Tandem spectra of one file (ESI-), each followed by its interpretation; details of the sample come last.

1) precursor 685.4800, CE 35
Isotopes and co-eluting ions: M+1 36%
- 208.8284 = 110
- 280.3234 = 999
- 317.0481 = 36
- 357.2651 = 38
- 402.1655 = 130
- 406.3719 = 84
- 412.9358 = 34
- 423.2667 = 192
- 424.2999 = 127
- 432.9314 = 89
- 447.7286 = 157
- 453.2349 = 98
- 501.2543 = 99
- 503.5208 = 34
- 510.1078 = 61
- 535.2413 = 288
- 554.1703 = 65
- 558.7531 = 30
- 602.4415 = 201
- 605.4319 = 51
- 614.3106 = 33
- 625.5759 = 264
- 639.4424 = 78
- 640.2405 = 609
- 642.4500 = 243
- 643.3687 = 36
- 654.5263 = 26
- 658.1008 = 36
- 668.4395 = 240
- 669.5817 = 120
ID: Ion formula probably C38H70O8P-. A better scan would help confirm this. Much of the strong signal is not assigned to this ion. Observed at 5438 s.

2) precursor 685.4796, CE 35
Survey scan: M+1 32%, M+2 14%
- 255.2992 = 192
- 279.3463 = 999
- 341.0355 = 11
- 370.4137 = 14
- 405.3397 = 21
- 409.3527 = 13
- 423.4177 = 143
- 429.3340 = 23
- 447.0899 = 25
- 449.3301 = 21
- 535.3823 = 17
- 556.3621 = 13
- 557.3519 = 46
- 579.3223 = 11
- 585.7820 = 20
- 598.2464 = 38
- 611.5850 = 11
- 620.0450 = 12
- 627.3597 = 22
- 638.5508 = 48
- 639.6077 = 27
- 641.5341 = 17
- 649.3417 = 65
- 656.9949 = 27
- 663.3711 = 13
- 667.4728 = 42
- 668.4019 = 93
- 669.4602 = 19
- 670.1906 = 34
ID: Ion formula probably C38H70O8P-. A better scan would help confirm this. Much of the strong signal is not assigned to this ion. Observed at 5440 s.

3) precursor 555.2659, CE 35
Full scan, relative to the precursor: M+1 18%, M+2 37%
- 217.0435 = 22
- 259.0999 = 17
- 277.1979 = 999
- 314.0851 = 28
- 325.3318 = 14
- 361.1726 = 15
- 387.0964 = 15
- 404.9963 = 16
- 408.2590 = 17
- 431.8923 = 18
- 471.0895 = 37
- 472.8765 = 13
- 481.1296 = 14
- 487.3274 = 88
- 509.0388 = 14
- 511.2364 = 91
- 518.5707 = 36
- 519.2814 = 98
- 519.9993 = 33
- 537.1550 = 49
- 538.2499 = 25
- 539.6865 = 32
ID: Ion formula probably C24H43O14-. A better scan would help confirm this. Observed at 5446 s.

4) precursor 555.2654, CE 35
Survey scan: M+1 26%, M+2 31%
- 275.2234 = 27
- 277.0939 = 999 C11H17O8-
- 341.1505 = 18
- 356.9591 = 13
- 370.1534 = 35
- 381.1631 = 27
- 385.2015 = 31
- 386.2549 = 23
- 395.1334 = 14
- 396.7574 = 13
- 408.3017 = 12
- 417.3502 = 21
- 425.2014 = 106 C18H33O11-
- 429.2719 = 17
- 430.0512 = 14
- 453.3771 = 23
- 455.2214 = 43
- 459.1484 = 15
- 465.4033 = 23
- 467.2259 = 17
- 481.3363 = 53
- 484.7239 = 43
- 486.8868 = 71
- 490.9883 = 68
- 493.0967 = 22
- 498.2914 = 14
- 510.9435 = 105
- 511.9651 = 17
- 513.6222 = 14
- 517.1268 = 21
- 519.3472 = 338
- 520.9669 = 24
- 533.2885 = 32
- 537.1158 = 218
- 538.2716 = 14
ID: Ion formula probably C24H43O14-. Observed at 5452 s.

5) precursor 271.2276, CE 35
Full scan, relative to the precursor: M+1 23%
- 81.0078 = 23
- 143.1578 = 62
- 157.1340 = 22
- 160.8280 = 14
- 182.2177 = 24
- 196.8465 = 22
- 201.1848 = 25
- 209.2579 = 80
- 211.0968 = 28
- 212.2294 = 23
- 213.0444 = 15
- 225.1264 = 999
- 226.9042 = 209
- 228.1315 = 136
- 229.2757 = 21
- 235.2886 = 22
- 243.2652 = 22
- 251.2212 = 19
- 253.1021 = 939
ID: Ion formula probably C16H31O3-. Much of the strong signal is not assigned to this ion. Observed at 5455 s.

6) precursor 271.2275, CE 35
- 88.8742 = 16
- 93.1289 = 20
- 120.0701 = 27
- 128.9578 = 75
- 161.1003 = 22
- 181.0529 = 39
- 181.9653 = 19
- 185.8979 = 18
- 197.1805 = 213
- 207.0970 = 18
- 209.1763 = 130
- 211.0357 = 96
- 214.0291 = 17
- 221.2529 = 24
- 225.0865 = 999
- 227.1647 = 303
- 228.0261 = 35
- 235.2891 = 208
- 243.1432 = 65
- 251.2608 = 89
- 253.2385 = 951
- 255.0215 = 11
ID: Ion formula probably C16H31O3-. Much of the strong signal is not assigned to this ion. Observed at 5458 s.

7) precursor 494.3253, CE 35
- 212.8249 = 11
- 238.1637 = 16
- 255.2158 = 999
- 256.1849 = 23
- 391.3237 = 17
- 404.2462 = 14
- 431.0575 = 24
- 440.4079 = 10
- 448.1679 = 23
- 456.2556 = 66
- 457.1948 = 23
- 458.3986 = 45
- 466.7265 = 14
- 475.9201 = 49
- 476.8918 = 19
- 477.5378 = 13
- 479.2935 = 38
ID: Ion formula probably C24H49NO7P-. Much of the strong signal is not assigned to this ion. The spectrum may be mixed. Observed at 5461 s.

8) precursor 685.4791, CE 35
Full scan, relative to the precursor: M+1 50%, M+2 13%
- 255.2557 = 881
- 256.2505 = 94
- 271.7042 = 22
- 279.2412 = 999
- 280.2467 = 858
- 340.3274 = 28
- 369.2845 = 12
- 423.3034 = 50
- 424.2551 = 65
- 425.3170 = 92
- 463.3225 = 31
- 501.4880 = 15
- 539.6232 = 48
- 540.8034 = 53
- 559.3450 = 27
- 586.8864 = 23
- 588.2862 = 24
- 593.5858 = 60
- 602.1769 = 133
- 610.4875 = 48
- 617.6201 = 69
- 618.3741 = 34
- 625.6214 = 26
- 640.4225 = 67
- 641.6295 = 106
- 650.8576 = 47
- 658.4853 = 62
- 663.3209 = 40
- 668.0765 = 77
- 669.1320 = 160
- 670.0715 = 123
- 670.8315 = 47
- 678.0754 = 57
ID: Ion formula C38H70O8P-; adduct and structure open. A better scan would help confirm this. Much of the strong signal is not assigned to this ion. Observed at 5463 s.

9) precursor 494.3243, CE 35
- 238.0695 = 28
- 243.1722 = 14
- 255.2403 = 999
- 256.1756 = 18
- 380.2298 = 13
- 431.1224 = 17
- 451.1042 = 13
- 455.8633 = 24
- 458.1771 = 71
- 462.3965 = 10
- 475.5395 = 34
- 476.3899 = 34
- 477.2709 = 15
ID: Ion formula probably C24H49NO7P-. Much of the strong signal is not assigned to this ion. The spectrum may be mixed. Observed at 5464 s.

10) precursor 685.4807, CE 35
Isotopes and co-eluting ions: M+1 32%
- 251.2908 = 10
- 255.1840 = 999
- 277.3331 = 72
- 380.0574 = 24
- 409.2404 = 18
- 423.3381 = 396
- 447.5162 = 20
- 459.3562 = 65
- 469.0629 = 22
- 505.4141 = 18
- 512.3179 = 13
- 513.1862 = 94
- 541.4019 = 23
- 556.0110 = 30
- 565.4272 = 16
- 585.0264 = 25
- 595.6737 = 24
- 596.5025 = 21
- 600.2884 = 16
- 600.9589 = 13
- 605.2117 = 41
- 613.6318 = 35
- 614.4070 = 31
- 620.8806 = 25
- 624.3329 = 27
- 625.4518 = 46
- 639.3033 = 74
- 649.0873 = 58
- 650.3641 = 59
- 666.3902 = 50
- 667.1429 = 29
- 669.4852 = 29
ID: Ion formula C38H70O8P-; adduct and structure open. A better scan would help confirm this. Much of the strong signal is not assigned to this ion. Observed at 5476 s.

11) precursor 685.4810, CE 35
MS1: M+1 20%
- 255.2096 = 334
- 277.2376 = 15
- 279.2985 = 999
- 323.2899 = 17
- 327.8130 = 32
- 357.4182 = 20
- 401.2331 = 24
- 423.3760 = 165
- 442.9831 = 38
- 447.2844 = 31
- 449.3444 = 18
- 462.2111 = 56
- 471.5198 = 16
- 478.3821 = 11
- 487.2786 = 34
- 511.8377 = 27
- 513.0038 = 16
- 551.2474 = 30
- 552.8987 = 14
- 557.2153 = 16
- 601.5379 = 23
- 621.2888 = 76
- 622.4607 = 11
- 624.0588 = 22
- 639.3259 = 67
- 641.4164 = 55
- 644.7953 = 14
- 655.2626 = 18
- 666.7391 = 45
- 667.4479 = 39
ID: Ion formula probably C38H70O8P-. A better scan would help confirm this. Much of the strong signal is not assigned to this ion. Observed at 5486 s.

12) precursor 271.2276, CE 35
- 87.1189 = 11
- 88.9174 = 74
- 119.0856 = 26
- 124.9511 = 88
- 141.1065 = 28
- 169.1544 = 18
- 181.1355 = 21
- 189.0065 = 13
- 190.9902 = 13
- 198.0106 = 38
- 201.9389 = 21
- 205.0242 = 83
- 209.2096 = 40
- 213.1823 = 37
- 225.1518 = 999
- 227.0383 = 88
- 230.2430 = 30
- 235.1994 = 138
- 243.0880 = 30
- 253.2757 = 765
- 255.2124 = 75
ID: Ion formula probably C16H31O3-. Much of the strong signal is not assigned to this ion. Observed at 5501 s.

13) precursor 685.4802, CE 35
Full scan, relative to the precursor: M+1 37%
- 252.8578 = 41
- 255.2327 = 999 C16H31O2-
- 288.0372 = 38
- 293.8773 = 16
- 309.3265 = 41
- 353.2408 = 97
- 383.3483 = 20
- 415.1690 = 66
- 423.3574 = 157
- 431.0914 = 41
- 432.9711 = 22
- 434.3135 = 17
- 449.1035 = 29
- 461.3588 = 18
- 491.4022 = 33
- 519.3754 = 28
- 533.3488 = 82
- 541.2205 = 61
- 553.5697 = 58
- 585.3632 = 25
- 589.0099 = 44
- 599.8737 = 18
- 601.6255 = 44
- 609.6428 = 30
- 617.2296 = 47
- 617.9629 = 24
- 623.4949 = 49
- 639.2939 = 77
- 649.6852 = 28
- 657.4257 = 36
- 665.4393 = 19
- 667.0308 = 107
- 668.8005 = 86
- 669.7529 = 66
- 680.3096 = 18
- 682.3911 = 26
ID: Ion formula probably C38H70O8P-. Observed at 5519 s.
Chance of each structure for C38H71O8P [M-H]-: CCCCC=CCC=CCCCCCCCC(=O)OC(COC(=O)CCCCCCCCCCCCCCC)COP(=O)(O)OCC 9% | none of these 91%

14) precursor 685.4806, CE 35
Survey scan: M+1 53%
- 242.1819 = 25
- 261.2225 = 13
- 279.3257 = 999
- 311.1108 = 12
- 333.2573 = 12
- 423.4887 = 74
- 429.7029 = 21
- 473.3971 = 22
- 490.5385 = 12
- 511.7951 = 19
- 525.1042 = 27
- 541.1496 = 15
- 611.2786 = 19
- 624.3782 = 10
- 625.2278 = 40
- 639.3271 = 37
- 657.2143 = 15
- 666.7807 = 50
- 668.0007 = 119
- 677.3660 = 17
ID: Ion formula probably C38H70O8P-. A better scan would help confirm this. Much of the strong signal is not assigned to this ion. Observed at 5522 s.

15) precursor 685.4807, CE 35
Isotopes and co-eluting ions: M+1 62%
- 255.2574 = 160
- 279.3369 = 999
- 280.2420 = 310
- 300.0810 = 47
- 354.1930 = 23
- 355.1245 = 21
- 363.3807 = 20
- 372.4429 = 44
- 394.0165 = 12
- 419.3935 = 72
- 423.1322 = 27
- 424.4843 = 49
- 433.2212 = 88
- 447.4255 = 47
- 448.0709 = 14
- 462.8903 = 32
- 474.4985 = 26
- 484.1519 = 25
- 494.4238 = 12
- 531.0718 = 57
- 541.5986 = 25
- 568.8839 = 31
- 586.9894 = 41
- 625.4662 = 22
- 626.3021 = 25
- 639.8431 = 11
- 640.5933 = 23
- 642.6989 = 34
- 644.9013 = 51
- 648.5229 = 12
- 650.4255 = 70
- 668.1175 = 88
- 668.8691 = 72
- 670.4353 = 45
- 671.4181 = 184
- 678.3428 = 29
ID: Ion formula probably C38H70O8P-. A better scan would help confirm this. Much of the strong signal is not assigned to this ion. Observed at 5525 s.

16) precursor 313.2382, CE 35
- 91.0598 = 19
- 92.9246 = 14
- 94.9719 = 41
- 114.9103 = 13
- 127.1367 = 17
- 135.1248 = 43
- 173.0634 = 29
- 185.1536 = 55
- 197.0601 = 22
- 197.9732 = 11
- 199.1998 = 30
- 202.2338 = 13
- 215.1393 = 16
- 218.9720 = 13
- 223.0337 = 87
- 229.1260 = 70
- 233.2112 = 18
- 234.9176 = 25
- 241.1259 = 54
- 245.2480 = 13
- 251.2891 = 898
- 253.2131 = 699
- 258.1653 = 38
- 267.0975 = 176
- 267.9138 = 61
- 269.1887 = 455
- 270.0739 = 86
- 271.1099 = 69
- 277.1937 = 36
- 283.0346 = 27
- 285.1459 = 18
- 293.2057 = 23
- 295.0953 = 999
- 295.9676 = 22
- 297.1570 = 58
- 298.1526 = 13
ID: Ion formula probably C18H33O4-. Much of the strong signal is not assigned to this ion. Observed at 5528 s.

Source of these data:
Listed for the study as a whole: Petroselinum crispum, blank sample
Acquired on: LTQ-FT (Thermo Fisher Scientific)
This injection: cultivar: Paramount; treatment: cultivation shelf grown; tissue: root
Data set: LC-MS analysis of parsley
